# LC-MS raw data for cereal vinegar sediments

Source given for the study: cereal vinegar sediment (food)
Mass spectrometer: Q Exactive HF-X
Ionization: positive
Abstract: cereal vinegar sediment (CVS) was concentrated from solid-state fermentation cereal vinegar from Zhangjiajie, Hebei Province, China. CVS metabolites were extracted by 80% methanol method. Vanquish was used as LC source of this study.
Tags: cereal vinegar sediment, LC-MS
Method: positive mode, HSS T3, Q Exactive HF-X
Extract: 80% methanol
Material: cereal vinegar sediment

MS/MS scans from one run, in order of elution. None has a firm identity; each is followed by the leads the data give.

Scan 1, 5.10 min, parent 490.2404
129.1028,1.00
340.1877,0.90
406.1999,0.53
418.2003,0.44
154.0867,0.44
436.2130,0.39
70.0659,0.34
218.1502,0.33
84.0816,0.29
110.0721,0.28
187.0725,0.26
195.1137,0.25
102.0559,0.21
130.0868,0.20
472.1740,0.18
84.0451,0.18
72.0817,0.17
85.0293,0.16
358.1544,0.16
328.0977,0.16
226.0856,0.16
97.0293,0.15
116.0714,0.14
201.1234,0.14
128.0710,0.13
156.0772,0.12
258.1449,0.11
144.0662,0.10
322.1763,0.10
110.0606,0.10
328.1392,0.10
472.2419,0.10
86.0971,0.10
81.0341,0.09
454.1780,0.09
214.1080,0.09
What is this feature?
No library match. No formula scored well. By mass alone: 156.0772 C6H10N3O2+, 154.0867 C8H12NO2+, 144.0662 C6H10NO3+, 130.0868 C6H12NO2+, 129.1028 C6H13N2O+, 128.0710 C6H10NO2+, 116.0714 C5H10NO2+, 110.0721 C5H8N3+, 110.0606 C6H8NO+, 102.0559 C4H8NO2+, 97.0293 C5H5O2+, 86.0971 C5H12N+, 85.0293 C4H5O2+, 84.0816 C5H10N+, 84.0451 C4H6NO+, 81.0341 C5H5O+, 72.0817 C4H10N+, 70.0659 C4H8N+. Possible markers: 110.0721 (histidine immonium), 84.0816 (lysine or pipecolate immonium), 84.0451 (glutamate or glutamine fragment).

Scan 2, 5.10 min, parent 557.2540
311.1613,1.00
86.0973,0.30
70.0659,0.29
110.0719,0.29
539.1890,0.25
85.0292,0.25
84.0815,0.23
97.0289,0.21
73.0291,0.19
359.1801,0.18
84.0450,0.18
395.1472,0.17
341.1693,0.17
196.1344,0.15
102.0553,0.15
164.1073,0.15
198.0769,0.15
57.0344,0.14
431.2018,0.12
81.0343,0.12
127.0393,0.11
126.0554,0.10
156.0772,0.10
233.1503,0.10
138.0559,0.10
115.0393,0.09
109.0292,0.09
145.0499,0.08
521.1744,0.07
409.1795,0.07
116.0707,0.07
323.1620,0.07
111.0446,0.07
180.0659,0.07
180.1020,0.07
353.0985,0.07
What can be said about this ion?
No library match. No formula scored well. Mass differences fit C12H20O10 to 233.1503. By mass alone: 156.0772 C6H10N3O2+, 138.0559 C7H8NO2+, 127.0393 C6H7O3+, 126.0554 C6H8NO2+, 116.0707 C5H10NO2+, 115.0393 C5H7O3+, 111.0446 C6H7O2+, 110.0719 C5H8N3+, 109.0292 C6H5O2+, 102.0553 C4H8NO2+, 97.0289 C5H5O2+, 86.0973 C5H12N+, 85.0292 C4H5O2+, 84.0815 C5H10N+, 84.0450 C4H6NO+, 81.0343 C5H5O+, 73.0291 C3H5O2+, 70.0659 C4H8N+, 57.0344 C3H5O+. Possible markers: 110.0719 (histidine immonium), 86.0973 (leucine or isoleucine immonium), 84.0815 (lysine or pipecolate immonium).

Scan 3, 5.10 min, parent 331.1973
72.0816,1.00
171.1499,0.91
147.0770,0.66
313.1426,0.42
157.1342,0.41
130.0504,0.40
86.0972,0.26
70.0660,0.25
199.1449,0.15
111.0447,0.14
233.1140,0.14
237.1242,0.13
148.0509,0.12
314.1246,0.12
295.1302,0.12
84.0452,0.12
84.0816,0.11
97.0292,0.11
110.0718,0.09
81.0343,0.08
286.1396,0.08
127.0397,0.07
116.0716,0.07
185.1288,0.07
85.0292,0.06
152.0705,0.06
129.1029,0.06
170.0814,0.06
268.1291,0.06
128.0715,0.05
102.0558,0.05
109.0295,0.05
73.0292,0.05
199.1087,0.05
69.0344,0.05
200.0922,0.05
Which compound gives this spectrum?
Tentative composition C14H27N4O5+.
Structure candidates for C14H26N4O5 [M+H]+, most likely first: Ala-Leu-Gln, CC(C)CC(NC(=O)C(C)N)C(=O)NC(CCC(N)=O)C(=O)O (0.06); Leu-Ala-Gln, CC(C)CC(N)C(=O)NC(C)C(=O)NC(CCC(N)=O)C(=O)O (0.04); Ala-Ile-Gln, CCC(C)C(NC(=O)C(C)N)C(=O)NC(CCC(N)=O)C(=O)O (0.04); not listed (0.86)
Annotated peaks: 237.1242 = C12H17N2O3+; 233.1140 = C9H17N2O5+; 200.0922 = C9H14NO4+; 199.1449 = C10H19N2O2+; 199.1087 = C9H15N2O3+; 185.1288 = C9H17N2O2+; 171.1499 = C9H19N2O+; 170.0814 = C8H12NO3+; 157.1342 = C8H17N2O+; 152.0705 = C8H10NO2+; 148.0509 = C7H6N3O+; 147.0770 = C5H11N2O3+; 130.0504 = C5H8NO3+; 129.1029 = C6H13N2O+; 128.0715 = C6H10NO2+; 127.0397 = C6H7O3+; 116.0716 = C5H10NO2+; 111.0447 = C6H7O2+; 110.0718 = C5H8N3+; 109.0295 = C6H5O2+; 102.0558 = C4H8NO2+; 97.0292 = C5H5O2+; 86.0972 = C5H12N+; 85.0292 = C4H5O2+; 84.0816 = C5H10N+; 84.0452 = C4H6NO+; 81.0343 = C5H5O+; 73.0292 = C3H5O2+; 72.0816 = C4H10N+; 70.0660 = C4H8N+; 69.0344 = C4H5O+

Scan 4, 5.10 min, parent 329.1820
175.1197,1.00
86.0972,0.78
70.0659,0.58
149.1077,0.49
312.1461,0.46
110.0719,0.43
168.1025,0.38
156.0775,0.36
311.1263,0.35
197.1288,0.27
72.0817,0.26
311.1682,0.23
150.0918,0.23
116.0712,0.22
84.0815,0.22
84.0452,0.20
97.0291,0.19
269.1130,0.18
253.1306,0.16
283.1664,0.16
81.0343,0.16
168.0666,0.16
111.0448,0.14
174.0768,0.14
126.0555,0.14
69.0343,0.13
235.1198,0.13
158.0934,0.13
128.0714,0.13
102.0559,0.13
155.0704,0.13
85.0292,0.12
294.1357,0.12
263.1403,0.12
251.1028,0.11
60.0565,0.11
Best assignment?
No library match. Candidate ion formulas, none certain: C14H25N4O5+ (score 0.80, explains 81%). The first would be C14H24N4O5 as [M+H]+. Assuming C14H25N4O5+: peaks explained: 253.1306 C11H17N4O3+, 235.1198 C11H15N4O2+, 197.1288 C10H17N2O2+, 175.1197 C6H15N4O2+, 174.0768 C7H12NO4+, 168.1025 C9H14NO2+, 168.0666 C8H10NO3+, 158.0934 C6H12N3O2+, 156.0775 C6H10N3O2+, 155.0704 C8H11O3+, 150.0918 C9H12NO+, 149.1077 C9H13N2+, 128.0714 C6H10NO2+, 126.0555 C6H8NO2+, 116.0712 C5H10NO2+, 111.0448 C6H7O2+, 110.0719 C5H8N3+, 102.0559 C4H8NO2+, 97.0291 C5H5O2+, 86.0972 C5H12N+, 85.0292 C4H5O2+, 84.0815 C5H10N+, 84.0452 C4H6NO+, 81.0343 C5H5O+, 72.0817 C4H10N+, 70.0659 C4H8N+, 69.0343 C4H5O+.

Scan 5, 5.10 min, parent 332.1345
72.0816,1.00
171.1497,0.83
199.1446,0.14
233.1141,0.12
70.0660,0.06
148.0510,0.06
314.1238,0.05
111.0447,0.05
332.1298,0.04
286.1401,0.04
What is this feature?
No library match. No formula scored well. By mass alone: 72.0816 C4H10N+, 70.0660 C4H8N+.

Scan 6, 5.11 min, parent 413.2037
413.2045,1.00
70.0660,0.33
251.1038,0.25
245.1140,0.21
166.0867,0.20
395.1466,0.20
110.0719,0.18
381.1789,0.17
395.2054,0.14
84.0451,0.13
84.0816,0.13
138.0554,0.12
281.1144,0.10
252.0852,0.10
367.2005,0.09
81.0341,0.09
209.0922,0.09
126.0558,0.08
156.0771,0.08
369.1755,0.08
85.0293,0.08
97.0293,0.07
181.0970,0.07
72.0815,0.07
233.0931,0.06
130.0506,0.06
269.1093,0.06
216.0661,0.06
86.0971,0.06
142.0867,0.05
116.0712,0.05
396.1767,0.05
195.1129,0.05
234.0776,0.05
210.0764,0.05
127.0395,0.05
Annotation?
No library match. Candidate ion formulas, none certain: C18H29N4O7+ (score 0.45, explains 77%); C21H30N2NaO5+ (score 0.10, explains 75%). Mass differences fit CH4O to 381.1789, CH2O2 to 367.2005. By mass alone: 156.0771 C6H10N3O2+, 142.0867 C7H12NO2+, 138.0554 C7H8NO2+, 130.0506 C5H8NO3+, 127.0395 C6H7O3+, 126.0558 C6H8NO2+, 116.0712 C5H10NO2+, 110.0719 C5H8N3+, 97.0293 C5H5O2+, 86.0971 C5H12N+, 85.0293 C4H5O2+, 84.0816 C5H10N+, 84.0451 C4H6NO+, 81.0341 C5H5O+, 72.0815 C4H10N+, 70.0660 C4H8N+. Possible markers: 110.0719 (histidine immonium), 86.0971 (leucine or isoleucine immonium), 84.0816 (lysine or pipecolate immonium).

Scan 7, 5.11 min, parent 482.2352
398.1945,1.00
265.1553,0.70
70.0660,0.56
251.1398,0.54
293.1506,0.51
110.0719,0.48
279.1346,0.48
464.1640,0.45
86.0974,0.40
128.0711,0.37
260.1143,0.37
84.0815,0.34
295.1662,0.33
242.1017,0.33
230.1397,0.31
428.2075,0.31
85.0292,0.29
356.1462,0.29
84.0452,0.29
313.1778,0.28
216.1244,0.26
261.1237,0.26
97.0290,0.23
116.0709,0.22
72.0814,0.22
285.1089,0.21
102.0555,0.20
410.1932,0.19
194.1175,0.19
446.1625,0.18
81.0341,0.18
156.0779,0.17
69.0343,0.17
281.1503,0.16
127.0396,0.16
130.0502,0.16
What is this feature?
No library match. No formula scored well. By mass alone: 130.0502 C5H8NO3+, 128.0711 C6H10NO2+, 127.0396 C6H7O3+, 116.0709 C5H10NO2+, 110.0719 C5H8N3+, 102.0555 C4H8NO2+, 97.0290 C5H5O2+, 86.0974 C5H12N+, 85.0292 C4H5O2+, 84.0815 C5H10N+, 84.0452 C4H6NO+, 81.0341 C5H5O+, 72.0814 C4H10N+, 70.0660 C4H8N+, 69.0343 C4H5O+. Possible markers: 110.0719 (histidine immonium), 86.0974 (leucine or isoleucine immonium), 84.0815 (lysine or pipecolate immonium).

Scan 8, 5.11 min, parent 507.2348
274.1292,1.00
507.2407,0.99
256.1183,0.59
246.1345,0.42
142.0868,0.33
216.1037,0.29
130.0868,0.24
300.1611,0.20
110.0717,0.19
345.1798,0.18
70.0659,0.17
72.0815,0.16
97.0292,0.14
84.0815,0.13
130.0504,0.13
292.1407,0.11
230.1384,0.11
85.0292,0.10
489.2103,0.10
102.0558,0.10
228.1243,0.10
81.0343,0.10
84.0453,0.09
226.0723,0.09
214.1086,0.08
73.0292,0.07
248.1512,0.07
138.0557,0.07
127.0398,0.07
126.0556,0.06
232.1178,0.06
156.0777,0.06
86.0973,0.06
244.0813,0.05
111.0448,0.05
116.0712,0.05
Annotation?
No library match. No formula scored well. By mass alone: 156.0777 C6H10N3O2+, 142.0868 C7H12NO2+, 138.0557 C7H8NO2+, 130.0868 C6H12NO2+, 130.0504 C5H8NO3+, 127.0398 C6H7O3+, 126.0556 C6H8NO2+, 110.0717 C5H8N3+, 102.0558 C4H8NO2+, 97.0292 C5H5O2+, 86.0973 C5H12N+, 85.0292 C4H5O2+, 84.0815 C5H10N+, 84.0453 C4H6NO+, 81.0343 C5H5O+, 73.0292 C3H5O2+, 72.0815 C4H10N+, 70.0659 C4H8N+. Possible markers: 110.0717 (histidine immonium), 70.0659 (proline immonium).

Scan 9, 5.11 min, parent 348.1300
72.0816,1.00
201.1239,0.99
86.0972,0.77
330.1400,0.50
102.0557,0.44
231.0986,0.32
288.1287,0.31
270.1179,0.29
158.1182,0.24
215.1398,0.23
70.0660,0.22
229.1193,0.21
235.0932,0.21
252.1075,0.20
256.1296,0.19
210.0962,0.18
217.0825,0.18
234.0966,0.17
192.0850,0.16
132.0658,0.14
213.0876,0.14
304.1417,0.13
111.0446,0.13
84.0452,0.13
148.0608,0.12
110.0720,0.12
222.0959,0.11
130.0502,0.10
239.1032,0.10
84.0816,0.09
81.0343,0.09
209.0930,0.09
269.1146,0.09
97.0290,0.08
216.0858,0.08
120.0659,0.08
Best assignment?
Tentative composition C14H22NO9+. Another ion of the same compound would help confirm this.

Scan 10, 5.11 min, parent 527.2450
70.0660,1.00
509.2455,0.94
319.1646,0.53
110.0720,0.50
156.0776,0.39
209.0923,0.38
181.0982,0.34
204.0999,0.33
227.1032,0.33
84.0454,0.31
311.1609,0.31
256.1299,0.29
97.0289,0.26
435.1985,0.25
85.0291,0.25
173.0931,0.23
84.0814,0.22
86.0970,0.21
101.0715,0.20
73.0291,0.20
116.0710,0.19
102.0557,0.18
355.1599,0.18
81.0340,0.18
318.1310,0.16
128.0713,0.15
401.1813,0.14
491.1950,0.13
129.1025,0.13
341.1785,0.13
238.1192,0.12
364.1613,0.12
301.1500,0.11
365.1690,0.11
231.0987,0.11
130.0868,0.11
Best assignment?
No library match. No formula scored well. By mass alone: 173.0931 C7H13N2O3+, 156.0776 C6H10N3O2+, 130.0868 C6H12NO2+, 129.1025 C6H13N2O+, 128.0713 C6H10NO2+, 116.0710 C5H10NO2+, 110.0720 C5H8N3+, 102.0557 C4H8NO2+, 101.0715 C4H9N2O+, 97.0289 C5H5O2+, 86.0970 C5H12N+, 85.0291 C4H5O2+, 84.0814 C5H10N+, 84.0454 C4H6NO+, 81.0340 C5H5O+, 73.0291 C3H5O2+, 70.0660 C4H8N+. Possible markers: 110.0720 (histidine immonium), 86.0970 (leucine or isoleucine immonium), 84.0814 (lysine or pipecolate immonium).

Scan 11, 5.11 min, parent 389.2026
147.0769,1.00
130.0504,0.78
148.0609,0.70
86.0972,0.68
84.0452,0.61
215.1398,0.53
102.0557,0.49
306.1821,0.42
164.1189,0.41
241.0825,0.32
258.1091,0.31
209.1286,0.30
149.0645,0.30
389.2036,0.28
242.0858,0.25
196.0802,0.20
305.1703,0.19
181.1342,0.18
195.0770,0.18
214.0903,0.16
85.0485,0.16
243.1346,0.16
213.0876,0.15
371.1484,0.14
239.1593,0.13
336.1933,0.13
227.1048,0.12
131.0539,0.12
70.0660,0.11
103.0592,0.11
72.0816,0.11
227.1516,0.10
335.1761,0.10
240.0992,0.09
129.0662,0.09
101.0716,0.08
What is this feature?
C16H29N4O7+; most likely C16H28N4O7 as [M+H]+. No structure assigned.
Structure candidates for C16H28N4O7 [M+H]+, most likely first: Ile-Glu-Gln, CCC(C)C(N)C(=O)NC(CCC(=O)O)C(=O)NC(CCC(N)=O)C(=O)O (0.13); Leu-Glu-Gln, CC(C)CC(N)C(=O)NC(CCC(=O)O)C(=O)NC(CCC(N)=O)C(=O)O (0.10); Glu-Gln-Leu, CC(C)CC(NC(=O)C(CCC(N)=O)NC(=O)C(N)CCC(=O)O)C(=O)O (0.07); not listed (0.70)
Annotated peaks: 389.2036 = precursor; 258.1091 = C10H16N3O5+; 243.1346 = C11H19N2O4+; 241.0825 = C10H13N2O5+; 240.0992 = C10H14N3O4+; 227.1516 = C10H19N4O2+; 215.1398 = C10H19N2O3+; 213.0876 = C9H13N2O4+; 209.1286 = C11H17N2O2+; 195.0770 = C9H11N2O3+; 181.1342 = C10H17N2O+; 164.1189 = C9H14N3+; 148.0609 = C5H10NO4+; 147.0769 = C5H11N2O3+; 130.0504 = C5H8NO3+; 129.0662 = C5H9N2O2+; 102.0557 = C4H8NO2+; 101.0716 = C4H9N2O+; 86.0972 = C5H12N+; 84.0452 = C4H6NO+; 72.0816 = C4H10N+; 70.0660 = C4H8N+

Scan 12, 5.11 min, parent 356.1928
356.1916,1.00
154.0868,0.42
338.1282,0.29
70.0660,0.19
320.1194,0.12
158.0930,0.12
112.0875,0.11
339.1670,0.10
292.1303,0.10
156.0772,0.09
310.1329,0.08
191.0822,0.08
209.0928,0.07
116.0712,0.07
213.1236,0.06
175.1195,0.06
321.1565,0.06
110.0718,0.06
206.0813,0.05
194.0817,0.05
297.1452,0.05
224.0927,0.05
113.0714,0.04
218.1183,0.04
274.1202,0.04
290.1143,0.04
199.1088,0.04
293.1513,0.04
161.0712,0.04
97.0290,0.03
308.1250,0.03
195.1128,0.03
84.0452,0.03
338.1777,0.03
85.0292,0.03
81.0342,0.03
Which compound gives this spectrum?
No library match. No formula scored well. Mass differences fit NH3 to 339.1670, H2O + NH3 to 321.1565. By mass alone: 158.0930 C6H12N3O2+, 156.0772 C6H10N3O2+, 154.0868 C8H12NO2+, 116.0712 C5H10NO2+, 113.0714 C5H9N2O+, 112.0875 C5H10N3+, 110.0718 C5H8N3+, 97.0290 C5H5O2+, 85.0292 C4H5O2+, 84.0452 C4H6NO+, 81.0342 C5H5O+, 70.0660 C4H8N+. Possible markers: 70.0660 (proline immonium).

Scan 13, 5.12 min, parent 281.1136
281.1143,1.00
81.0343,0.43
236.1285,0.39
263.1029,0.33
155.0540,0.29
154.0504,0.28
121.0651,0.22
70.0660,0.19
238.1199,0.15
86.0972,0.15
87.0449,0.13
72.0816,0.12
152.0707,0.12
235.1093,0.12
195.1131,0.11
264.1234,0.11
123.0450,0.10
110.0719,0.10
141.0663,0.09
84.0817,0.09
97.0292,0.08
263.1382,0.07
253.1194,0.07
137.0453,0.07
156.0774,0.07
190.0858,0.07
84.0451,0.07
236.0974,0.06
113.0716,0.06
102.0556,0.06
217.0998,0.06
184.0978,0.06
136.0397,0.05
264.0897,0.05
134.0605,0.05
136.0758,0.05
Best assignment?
Tentative composition C13H17N2O5+. This scan alone may not settle the call.
Annotated peaks: 281.1143 = precursor; 263.1029 = C13H15N2O4+; 253.1194 = C12H17N2O4+; 235.1093 = C12H15N2O3+; 195.1131 = C10H15N2O2+; 184.0978 = C9H14NO3+; 154.0504 = C7H8NO3+; 152.0707 = C8H10NO2+; 141.0663 = C6H9N2O2+; 137.0453 = C4H9O5+; 136.0758 = C8H10NO+; 136.0397 = C7H6NO2+; 134.0605 = C8H8NO+; 123.0450 = C7H7O2+; 121.0651 = C8H9O+; 113.0716 = C5H9N2O+; 102.0556 = C4H8NO2+; 97.0292 = C5H5O2+; 87.0449 = C4H7O2+; 86.0972 = C5H12N+; 84.0817 = C5H10N+; 84.0451 = C4H6NO+; 81.0343 = C5H5O+; 72.0816 = C4H10N+; 70.0660 = C4H8N+

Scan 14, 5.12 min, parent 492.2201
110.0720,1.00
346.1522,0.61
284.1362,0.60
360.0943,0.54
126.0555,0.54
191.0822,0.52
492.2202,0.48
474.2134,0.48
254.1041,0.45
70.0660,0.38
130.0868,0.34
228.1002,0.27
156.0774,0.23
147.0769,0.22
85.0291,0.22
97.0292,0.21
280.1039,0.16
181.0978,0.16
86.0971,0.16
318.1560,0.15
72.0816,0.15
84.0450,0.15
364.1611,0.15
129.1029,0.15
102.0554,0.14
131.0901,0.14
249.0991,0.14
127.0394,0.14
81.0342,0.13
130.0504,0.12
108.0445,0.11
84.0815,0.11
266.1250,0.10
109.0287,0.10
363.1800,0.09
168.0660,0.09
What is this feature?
Tentative composition C21H30N7O7+.
Annotated peaks: 492.2202 = precursor; 474.2134 = C21H28N7O6+; 363.1800 = C16H23N6O4+; 360.0943 = C15H14N5O6+; 346.1522 = C16H20N5O4+; 318.1560 = C14H24NO7+; 284.1362 = C11H18N5O4+; 249.0991 = C11H13N4O3+; 228.1002 = C10H10N7+; 191.0822 = C10H11N2O2+; 181.0978 = C9H13N2O2+; 168.0660 = C8H10NO3+; 156.0774 = C6H10N3O2+; 147.0769 = C5H11N2O3+; 130.0868 = C6H12NO2+; 130.0504 = C5H8NO3+; 129.1029 = C6H13N2O+; 127.0394 = C6H7O3+; 126.0555 = C6H8NO2+; 110.0720 = C5H8N3+; 109.0287 = C6H5O2+; 108.0445 = C6H6NO+; 102.0554 = C4H8NO2+; 97.0292 = C5H5O2+; 86.0971 = C5H12N+; 85.0291 = C4H5O2+; 84.0815 = C5H10N+; 84.0450 = C4H6NO+; 81.0342 = C5H5O+; 72.0816 = C4H10N+; 70.0660 = C4H8N+

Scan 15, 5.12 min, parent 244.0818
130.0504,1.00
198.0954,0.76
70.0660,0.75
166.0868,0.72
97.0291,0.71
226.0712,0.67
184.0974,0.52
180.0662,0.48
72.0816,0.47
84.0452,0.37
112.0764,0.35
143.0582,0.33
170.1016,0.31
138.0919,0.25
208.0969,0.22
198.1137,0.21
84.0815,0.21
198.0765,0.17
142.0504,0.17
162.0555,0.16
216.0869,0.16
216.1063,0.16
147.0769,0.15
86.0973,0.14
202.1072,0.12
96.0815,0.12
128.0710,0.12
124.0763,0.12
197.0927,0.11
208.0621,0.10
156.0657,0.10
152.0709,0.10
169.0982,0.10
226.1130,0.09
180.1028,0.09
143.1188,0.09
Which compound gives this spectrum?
C10H14NO6+; most likely C10H13NO6 as [M+H]+. No structure assigned. Likely class: Carboxylic acids and derivatives.
Annotated peaks: 226.0712 = C10H12NO5+; 216.0869 = C9H14NO5+; 208.0621 = C10H10NO4+; 198.0765 = C9H12NO4+; 180.0662 = C9H10NO3+; 166.0868 = C9H12NO2+; 162.0555 = C9H8NO2+; 156.0657 = C7H10NO3+; 152.0709 = C8H10NO2+; 142.0504 = C6H8NO3+; 138.0919 = C8H12NO+; 130.0504 = C5H8NO3+; 128.0710 = C6H10NO2+; 124.0763 = C7H10NO+; 112.0764 = C6H10NO+; 97.0291 = C5H5O2+; 96.0815 = C6H10N+; 84.0815 = C5H10N+; 84.0452 = C4H6NO+; 72.0816 = C4H10N+; 70.0660 = C4H8N+

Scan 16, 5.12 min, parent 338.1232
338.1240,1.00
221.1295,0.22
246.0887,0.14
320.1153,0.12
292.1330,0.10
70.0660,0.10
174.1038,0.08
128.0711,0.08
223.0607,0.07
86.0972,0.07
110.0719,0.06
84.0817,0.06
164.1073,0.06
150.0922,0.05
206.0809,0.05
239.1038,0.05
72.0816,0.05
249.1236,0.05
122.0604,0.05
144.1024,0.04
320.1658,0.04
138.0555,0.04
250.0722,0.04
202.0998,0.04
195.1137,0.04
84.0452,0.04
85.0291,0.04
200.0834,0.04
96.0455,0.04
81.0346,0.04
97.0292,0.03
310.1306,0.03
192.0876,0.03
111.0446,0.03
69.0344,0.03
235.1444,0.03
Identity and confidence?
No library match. No formula scored well. Mass differences fit H2O to 320.1153, CO to 310.1306, C5H8O4 to 206.0809. By mass alone: 150.0922 C9H12NO+, 144.1024 C7H14NO2+, 138.0555 C7H8NO2+, 128.0711 C6H10NO2+, 122.0604 C7H8NO+, 111.0446 C6H7O2+, 110.0719 C5H8N3+, 97.0292 C5H5O2+, 96.0455 C5H6NO+, 86.0972 C5H12N+, 85.0291 C4H5O2+, 84.0817 C5H10N+, 84.0452 C4H6NO+, 72.0816 C4H10N+, 70.0660 C4H8N+, 69.0344 C4H5O+. Possible markers: 110.0719 (histidine immonium), 86.0972 (leucine or isoleucine immonium), 84.0817 (lysine or pipecolate immonium).
